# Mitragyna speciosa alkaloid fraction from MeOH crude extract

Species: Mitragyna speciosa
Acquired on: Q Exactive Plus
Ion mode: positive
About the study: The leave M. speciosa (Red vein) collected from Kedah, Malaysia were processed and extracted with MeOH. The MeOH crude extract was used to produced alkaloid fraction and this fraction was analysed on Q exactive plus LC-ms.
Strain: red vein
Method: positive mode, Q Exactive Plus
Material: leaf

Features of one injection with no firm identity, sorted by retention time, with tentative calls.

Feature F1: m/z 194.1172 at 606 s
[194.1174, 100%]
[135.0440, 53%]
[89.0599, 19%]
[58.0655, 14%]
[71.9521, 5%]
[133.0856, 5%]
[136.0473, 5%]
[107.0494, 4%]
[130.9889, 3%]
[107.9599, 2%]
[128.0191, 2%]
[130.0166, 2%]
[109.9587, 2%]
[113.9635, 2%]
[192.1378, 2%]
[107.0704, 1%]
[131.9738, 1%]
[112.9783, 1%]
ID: Likely formula C11H15NO2 ([M+H]+, ion C11H16NO2+). This scan alone may not settle the call. Estimated probability 0.76.
Peak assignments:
  58.0655 C3H8N+ (C8H8O2 lost)
  107.0494 C7H7O+ (C4H9NO lost)
  135.0440 C8H7O2+ (C3H9N lost)
  194.1174 C11H16NO2+ (precursor)

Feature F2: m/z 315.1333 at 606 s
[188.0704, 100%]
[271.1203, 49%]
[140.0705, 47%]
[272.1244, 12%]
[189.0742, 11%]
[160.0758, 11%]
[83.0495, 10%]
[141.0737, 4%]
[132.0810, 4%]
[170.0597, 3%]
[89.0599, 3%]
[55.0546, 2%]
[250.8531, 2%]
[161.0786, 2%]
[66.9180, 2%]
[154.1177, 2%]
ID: Ranked ion formulas (unconfirmed): C17H19N2O4+ 0.79. If right, neutral C17H18N2O4, [M+H]+. If C17H19N2O4+: peaks explained: 188.0704 C11H10NO2+, 160.0758 C10H10NO+, 140.0705 C7H10NO2+, 83.0495 C5H7O+.

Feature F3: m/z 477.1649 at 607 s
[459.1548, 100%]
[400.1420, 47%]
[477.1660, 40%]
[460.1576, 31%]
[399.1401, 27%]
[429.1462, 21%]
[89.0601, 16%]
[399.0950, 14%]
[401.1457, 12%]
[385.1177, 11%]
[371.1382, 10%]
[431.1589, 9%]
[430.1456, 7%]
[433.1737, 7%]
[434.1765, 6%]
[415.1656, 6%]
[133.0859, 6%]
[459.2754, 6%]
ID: Losses from the precursor: H2O to 459.1548. Fragments with one fitting formula: 89.0601 C4H9O2+.

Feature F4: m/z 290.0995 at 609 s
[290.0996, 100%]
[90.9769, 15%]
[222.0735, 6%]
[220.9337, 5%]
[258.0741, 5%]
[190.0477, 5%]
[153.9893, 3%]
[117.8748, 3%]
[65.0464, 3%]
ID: Best ion formula, uncertain: C13H17NNaO5+.

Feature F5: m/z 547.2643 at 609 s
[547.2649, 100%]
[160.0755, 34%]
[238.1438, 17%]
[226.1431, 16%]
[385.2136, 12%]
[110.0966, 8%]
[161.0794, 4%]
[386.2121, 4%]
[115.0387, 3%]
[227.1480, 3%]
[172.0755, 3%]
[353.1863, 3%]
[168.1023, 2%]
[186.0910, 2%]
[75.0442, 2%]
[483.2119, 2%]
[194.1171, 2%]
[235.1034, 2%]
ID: Losses from the precursor: C6H10O5 to 385.2136. Fragments with one fitting formula: 115.0387 C5H7O3+, 110.0966 C7H12N+, 75.0442 C3H7O2+.

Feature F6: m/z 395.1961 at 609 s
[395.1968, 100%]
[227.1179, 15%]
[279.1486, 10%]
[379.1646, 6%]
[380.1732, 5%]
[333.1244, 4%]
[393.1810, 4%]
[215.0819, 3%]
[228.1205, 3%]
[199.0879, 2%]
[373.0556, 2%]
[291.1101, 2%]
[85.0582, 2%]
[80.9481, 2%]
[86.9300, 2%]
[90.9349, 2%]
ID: Likely formula C23H26N2O4 ([M+H]+, ion C23H27N2O4+). Estimated probability 0.71.
Chance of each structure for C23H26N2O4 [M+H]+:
  C=CC1CN2C=Cc3c([nH]c4cccc(OC)c34)C2CC1C(=COC)C(=O)OC (in silico), p=11%
  none of these, p=89%
Peak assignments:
  199.0879 C12H11N2O+ (C11H16O3 lost)
  215.0819 C12H11N2O2+ (C11H16O2 lost)
  227.1179 C14H15N2O+ (C9H12O3 lost)
  279.1486 C18H19N2O+ (C5H8O3 lost)
  333.1244 C20H17N2O3+ (C3H10O lost)
  379.1646 C22H23N2O4+ (CH4 lost)
  380.1732 C22H24N2O4+•
  395.1968 C23H27N2O4+ (precursor)

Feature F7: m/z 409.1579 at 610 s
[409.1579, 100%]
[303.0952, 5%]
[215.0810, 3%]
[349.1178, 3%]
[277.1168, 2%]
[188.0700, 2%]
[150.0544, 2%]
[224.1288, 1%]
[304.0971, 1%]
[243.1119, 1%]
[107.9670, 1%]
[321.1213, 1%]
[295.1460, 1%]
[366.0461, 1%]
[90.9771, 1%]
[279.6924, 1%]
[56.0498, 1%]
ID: Losses from the precursor: C5H8O4 to 277.1168. Fragments with one fitting formula: 56.0498 C3H6N+.

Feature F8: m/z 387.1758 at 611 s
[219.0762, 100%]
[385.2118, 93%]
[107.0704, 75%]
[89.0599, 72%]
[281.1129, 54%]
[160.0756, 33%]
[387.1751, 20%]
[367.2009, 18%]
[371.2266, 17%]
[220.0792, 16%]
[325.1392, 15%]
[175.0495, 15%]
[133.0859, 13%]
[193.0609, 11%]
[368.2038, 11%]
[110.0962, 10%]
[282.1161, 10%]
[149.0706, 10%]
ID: Fragments with one fitting formula: 110.0962 C7H12N+, 107.0704 C4H11O3+, 89.0599 C4H9O2+.

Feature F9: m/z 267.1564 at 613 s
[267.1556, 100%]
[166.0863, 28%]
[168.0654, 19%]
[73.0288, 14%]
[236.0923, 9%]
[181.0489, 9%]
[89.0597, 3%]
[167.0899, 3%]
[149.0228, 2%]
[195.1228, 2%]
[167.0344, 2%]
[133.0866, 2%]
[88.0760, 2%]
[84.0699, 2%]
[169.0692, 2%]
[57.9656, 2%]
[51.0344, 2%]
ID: Fragments with one fitting formula: 133.0866 C6H13O3+, 89.0597 C4H9O2+, 88.0760 C4H10NO+, 73.0288 C3H5O2+.

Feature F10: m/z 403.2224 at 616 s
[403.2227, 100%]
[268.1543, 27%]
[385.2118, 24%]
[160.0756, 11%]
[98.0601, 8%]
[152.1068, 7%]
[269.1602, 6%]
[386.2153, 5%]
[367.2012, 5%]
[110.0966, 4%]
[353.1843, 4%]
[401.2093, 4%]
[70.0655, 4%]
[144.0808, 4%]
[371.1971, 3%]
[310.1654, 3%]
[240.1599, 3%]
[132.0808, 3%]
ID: Likely formula C22H30N2O5 ([M+H]+, ion C22H31N2O5+). Estimated probability 0.85.
Peak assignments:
  70.0655 C4H8N+
  98.0601 C5H8NO+
  110.0966 C7H12N+
  132.0808 C9H10N+
  144.0808 C10H10N+
  152.1068 C9H14NO+
  160.0756 C10H10NO+
  240.1599 C13H22NO3+ (C9H9NO2 lost)
  268.1543 C14H22NO4+ (C8H9NO lost)
  310.1654 C16H24NO5+ (C6H7N lost)
  353.1843 C21H25N2O3+ (CH6O2 lost)
  367.2012 C22H27N2O3+ (2 H2O lost)
  371.1971 C21H27N2O4+ (CH4O lost)
  385.2118 C22H29N2O4+ (H2O lost)
  403.2227 C22H31N2O5+ (precursor)

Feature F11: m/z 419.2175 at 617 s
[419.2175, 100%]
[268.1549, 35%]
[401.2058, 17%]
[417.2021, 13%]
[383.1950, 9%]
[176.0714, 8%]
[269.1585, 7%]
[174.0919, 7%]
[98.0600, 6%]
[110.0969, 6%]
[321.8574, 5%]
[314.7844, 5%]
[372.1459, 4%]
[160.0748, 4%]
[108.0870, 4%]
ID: Likely formula C22H30N2O6 ([M+H]+, ion C22H31N2O6+). Estimated probability 0.89.
Peak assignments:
  98.0600 C5H8NO+
  110.0969 C7H12N+
  160.0748 C10H10NO+
  174.0919 C11H12NO+
  176.0714 C10H10NO2+
  268.1549 C14H22NO4+ (C8H9NO2 lost)
  383.1950 C22H27N2O4+ (2 H2O lost)
  401.2058 C22H29N2O5+ (H2O lost)
  419.2175 C22H31N2O6+ (precursor)

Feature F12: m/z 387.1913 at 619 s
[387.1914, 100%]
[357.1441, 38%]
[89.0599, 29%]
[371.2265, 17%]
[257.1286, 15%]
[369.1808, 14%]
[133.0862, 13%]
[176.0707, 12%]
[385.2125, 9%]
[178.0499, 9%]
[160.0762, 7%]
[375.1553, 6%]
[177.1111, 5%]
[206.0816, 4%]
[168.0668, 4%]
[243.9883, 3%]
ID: Best ion formula, uncertain: C21H27N2O5+. Estimated probability 0.66.
Peak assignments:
  160.0762 C10H10NO+
  176.0707 C10H10NO2+
  178.0499 C9H8NO3+
  206.0816 C11H12NO3+ (C10H15NO2 lost)
  257.1286 C15H17N2O2+ (C6H10O3 lost)
  357.1441 C19H21N2O5+ (C2H6 lost)
  369.1808 C21H25N2O4+ (H2O lost)
  387.1914 C21H27N2O5+ (precursor)

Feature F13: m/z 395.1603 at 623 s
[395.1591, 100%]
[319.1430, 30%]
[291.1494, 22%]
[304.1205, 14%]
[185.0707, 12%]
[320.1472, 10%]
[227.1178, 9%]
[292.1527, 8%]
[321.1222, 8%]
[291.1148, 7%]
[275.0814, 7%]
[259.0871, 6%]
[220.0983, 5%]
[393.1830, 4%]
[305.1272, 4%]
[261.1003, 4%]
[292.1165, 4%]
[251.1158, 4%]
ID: Best ion formula, uncertain: C22H23N2O5+. Estimated probability 0.69.
Peak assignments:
  185.0707 C11H9N2O+
  220.0983 C15H12N2+•
  227.1178 C14H15N2O+ (C8H8O4 lost)
  251.1158 C13H17NO4+•
  259.0871 C17H11N2O+ (C5H12O4 lost)
  261.1003 C14H15NO4+•
  275.0814 C17H11N2O2+ (C5H12O3 lost)
  291.1494 C19H19N2O+ (C3H4O4 lost)
  292.1165 C15H18NO5+ (C7H5N lost)
  304.1205 C19H16N2O2+•
  305.1272 C19H17N2O2+ (C3H6O3 lost)
  319.1430 C20H19N2O2+ (C2H4O3 lost)
  321.1222 C19H17N2O3+ (C3H6O2 lost)
  395.1591 C22H23N2O5+ (precursor)

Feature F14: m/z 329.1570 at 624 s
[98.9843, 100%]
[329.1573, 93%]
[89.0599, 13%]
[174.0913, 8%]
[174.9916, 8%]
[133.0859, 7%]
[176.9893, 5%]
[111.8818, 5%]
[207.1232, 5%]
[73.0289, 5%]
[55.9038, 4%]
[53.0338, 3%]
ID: Fragments with one fitting formula: 89.0599 C4H9O2+. Ranked ion formulas (unconfirmed): C14H26NaO7+ 0.21.

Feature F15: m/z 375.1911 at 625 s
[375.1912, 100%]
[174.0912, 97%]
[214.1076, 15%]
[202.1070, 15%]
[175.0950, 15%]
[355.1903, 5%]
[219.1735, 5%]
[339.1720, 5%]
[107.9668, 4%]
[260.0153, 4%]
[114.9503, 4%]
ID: Best ion formula, uncertain: C20H27N2O5+. Estimated probability 0.80.
Chance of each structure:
  CC(=O)C1=C(O)C(=O)N(CCCCCC(=O)O)C1c1ccc(N(C)C)cc1 as [M+H]+, p=15%
  COC(=O)c1ccc(OCC2NCCc3cc(OC)c(OC)cc32)cc1 as [M+NH4]+, p=8%
  none of these, p=77%
Peak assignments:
  174.0912 C11H12NO+
  202.1070 C9H16NO4+ (C11H11NO lost)
  214.1076 C10H16NO4+ (C10H11NO lost)
  219.1735 C15H23O+ (C5H4N2O4 lost)
  339.1720 C20H23N2O3+ (2 H2O lost)
  375.1912 C20H27N2O5+ (precursor)

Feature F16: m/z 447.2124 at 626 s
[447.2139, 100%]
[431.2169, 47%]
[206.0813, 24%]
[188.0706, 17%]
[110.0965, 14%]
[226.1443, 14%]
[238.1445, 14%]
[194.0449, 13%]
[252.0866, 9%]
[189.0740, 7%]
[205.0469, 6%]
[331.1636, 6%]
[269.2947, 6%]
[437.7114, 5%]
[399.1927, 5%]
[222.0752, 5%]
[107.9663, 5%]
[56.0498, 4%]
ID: Fragments with one fitting formula: 110.0965 C7H12N+, 56.0498 C3H6N+. Ranked ion formulas (unconfirmed): C23H31N2O7+ 0.47.

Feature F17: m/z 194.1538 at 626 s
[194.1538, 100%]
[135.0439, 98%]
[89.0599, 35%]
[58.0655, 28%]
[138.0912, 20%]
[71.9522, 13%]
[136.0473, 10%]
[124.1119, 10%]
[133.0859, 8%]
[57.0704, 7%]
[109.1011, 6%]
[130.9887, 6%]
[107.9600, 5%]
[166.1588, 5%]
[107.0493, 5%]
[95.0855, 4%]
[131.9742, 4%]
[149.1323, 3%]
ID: Ion formula C12H20NO+; adduct and structure open.

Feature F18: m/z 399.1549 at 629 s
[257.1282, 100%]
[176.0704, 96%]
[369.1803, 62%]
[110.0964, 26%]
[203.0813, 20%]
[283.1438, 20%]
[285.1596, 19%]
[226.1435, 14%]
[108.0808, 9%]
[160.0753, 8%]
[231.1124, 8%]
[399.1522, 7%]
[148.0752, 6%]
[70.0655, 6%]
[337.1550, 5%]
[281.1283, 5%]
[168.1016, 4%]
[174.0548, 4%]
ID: Likely formula C21H22N2O6 ([M+H]+, ion C21H23N2O6+). Estimated probability 0.86.
Peak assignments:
  70.0655 C4H8N+
  108.0808 C7H10N+
  110.0964 C7H12N+
  148.0752 C9H10NO+
  160.0753 C10H10NO+
  168.1016 C9H14NO2+
  174.0548 C10H8NO2+
  176.0704 C10H10NO2+
  203.0813 C11H11N2O2+ (C10H12O4 lost)
  231.1124 C13H15N2O2+ (C8H8O4 lost)
  257.1282 C15H17N2O2+ (C6H6O4 lost)
  281.1283 C17H17N2O2+ (C4H6O4 lost)
  283.1438 C17H19N2O2+ (C4H4O4 lost)
  285.1596 C17H21N2O2+ (C4H2O4 lost)
  337.1550 C20H21N2O3+ (CH2O3 lost)
  399.1522 C21H23N2O6+ (precursor)

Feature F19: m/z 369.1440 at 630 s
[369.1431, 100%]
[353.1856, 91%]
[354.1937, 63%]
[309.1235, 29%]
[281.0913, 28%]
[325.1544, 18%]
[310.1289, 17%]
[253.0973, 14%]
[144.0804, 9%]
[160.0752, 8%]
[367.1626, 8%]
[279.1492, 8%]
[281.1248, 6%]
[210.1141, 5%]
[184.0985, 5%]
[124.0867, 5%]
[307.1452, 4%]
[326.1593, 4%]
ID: Losses from the precursor: CO2 to 325.1544, C2H4O2 to 309.1235. Fragments with one fitting formula: 144.0804 C10H10N+, 124.0867 C6H10N3+.

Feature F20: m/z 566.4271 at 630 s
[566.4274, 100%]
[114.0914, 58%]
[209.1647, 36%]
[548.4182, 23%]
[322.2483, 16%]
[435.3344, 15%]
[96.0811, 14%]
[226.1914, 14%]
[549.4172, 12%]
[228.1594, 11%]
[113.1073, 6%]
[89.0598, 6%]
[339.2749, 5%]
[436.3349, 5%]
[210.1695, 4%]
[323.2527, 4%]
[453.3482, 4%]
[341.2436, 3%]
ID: [M+H]+ of C30H55N5O5; best candidate, uncertain: O=C1CCCCCNC(=O)CCCCCNC(=O)CCCCCNC(=O)CCCCCNC(=O)CCCCCN1. Estimated probability 0.56.
Chance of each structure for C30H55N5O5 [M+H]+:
  O=C1CCCCCNC(=O)CCCCCNC(=O)CCCCCNC(=O)CCCCCNC(=O)CCCCCN1, p=56%
  none of these, p=44%
Peak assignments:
  96.0811 C6H10N+
  113.1073 C6H13N2+
  114.0914 C6H12NO+
  209.1647 C12H21N2O+
  226.1914 C12H24N3O+
  228.1594 C12H22NO3+
  322.2483 C18H32N3O2+
  339.2749 C18H35N4O2+
  341.2436 C18H33N2O4+
  435.3344 C24H43N4O3+ (C6H13NO2 lost)
  453.3482 C29H45N2O2+ (CH11N3O3 lost)
  548.4182 C30H54N5O4+ (H2O lost)
  566.4274 C30H56N5O5+ (precursor)

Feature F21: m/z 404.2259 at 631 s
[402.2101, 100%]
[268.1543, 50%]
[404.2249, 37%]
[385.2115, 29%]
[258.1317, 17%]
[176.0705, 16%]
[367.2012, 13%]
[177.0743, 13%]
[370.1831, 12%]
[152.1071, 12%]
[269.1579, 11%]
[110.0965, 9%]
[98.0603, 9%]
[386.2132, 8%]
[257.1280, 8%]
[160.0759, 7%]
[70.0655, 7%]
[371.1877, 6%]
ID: Fragments with one fitting formula: 110.0965 C7H12N+, 98.0603 C5H8NO+, 70.0655 C4H8N+.

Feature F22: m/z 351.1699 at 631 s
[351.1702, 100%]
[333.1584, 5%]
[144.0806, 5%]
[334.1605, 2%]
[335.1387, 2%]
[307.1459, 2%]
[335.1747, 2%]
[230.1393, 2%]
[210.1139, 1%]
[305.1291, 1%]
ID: [M+H]+ of C21H22N2O3, probably Pseudostrychnine, O=C1CC2OCC=C3CN4CCC56c7ccccc7N1C5C2C3CC46O. Class: Strychnos alkaloids. Estimated probability 0.73.
Chance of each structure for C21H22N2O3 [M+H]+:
  Pseudostrychnine, O=C1CC2OCC=C3CN4CCC56c7ccccc7N1C5C2C3CC46O, p=73%
  Strychnine N-oxide, O=C1CC2OCC=C3C[N+]4([O-])CCC56c7ccccc7N1C5C2C3CC64, p=7%
  vallesiachotamine, CC=C(C=O)C1CC2c3[nH]c4ccccc4c3CCN2C=C1C(=O)OC, p=4%
  none of these, p=16%
Peak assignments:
  144.0806 C10H10N+
  305.1291 C19H17N2O2+ (C2H6O lost)
  307.1459 C19H19N2O2+ (C2H4O lost)
  333.1584 C21H21N2O2+ (H2O lost)
  335.1387 C20H19N2O3+ (CH4 lost)
  351.1702 C21H23N2O3+ (precursor)

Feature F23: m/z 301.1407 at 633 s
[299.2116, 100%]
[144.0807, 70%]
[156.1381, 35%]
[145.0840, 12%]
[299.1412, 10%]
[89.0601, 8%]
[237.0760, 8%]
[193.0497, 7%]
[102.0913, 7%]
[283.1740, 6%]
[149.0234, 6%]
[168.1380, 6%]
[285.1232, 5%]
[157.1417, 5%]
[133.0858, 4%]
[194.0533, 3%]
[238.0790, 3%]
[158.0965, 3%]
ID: Fragments with one fitting formula: 144.0807 C10H10N+, 89.0601 C4H9O2+.

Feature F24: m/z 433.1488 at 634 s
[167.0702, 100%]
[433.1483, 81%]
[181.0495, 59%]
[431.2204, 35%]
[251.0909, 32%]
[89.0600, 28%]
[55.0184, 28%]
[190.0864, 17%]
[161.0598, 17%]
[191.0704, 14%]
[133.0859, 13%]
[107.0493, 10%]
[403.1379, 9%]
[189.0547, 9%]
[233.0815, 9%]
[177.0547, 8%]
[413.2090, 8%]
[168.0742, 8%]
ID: Best ion formula, uncertain: C22H25O9+. Estimated probability 0.58.
Peak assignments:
  55.0184 C3H3O+
  89.0600 C4H9O2+
  107.0493 C7H7O+
  133.0859 C6H13O3+
  161.0598 C10H9O2+
  167.0702 C9H11O3+
  177.0547 C10H9O3+
  181.0495 C9H9O4+
  189.0547 C11H9O3+
  191.0704 C11H11O3+
  233.0815 C13H13O4+
  251.0909 C13H15O5+ (C9H10O4 lost)
  403.1379 C21H23O8+ (CH2O lost)
  433.1483 C22H25O9+ (precursor)

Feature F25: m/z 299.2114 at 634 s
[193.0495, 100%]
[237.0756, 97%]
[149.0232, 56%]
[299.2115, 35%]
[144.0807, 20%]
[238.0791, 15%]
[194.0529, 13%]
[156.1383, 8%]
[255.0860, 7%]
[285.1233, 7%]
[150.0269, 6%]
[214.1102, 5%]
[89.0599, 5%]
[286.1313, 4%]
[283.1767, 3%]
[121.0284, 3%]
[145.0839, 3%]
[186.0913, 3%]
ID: Fragments with one fitting formula: 144.0807 C10H10N+, 89.0599 C4H9O2+.
